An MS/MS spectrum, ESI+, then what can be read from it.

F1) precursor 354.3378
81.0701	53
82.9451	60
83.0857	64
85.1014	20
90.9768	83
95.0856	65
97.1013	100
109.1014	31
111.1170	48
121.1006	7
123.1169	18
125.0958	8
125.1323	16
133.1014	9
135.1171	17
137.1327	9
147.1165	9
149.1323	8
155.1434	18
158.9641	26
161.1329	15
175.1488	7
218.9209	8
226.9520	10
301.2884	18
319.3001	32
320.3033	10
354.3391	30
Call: Low-mass fragments fit 155.1434 C10H19O+, 149.1323 C11H17+, 147.1165 C11H15+, 137.1327 C10H17+, 135.1171 C10H15+, 133.1014 C10H13+, 125.1323 C9H17+, 123.1169 C9H15+, 121.1006 C9H13+, 111.1170 C8H15+, 109.1014 C8H13+, 97.1013 C7H13+, 95.0856 C7H11+, 85.1014 C6H13+, 83.0857 C6H11+, 81.0701 C6H9+. It comes off at 11.2 min.

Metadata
Source given for the study: environmental samples
Mass spectrometer: Q Exactive
Preparation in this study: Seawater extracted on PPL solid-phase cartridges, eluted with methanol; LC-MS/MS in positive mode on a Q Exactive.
Method: positive mode
Material: seawater dissolved organic matter
Extract: PPL solid-phase extraction
Title: Marine DOM Hawaii K-Bay Survey
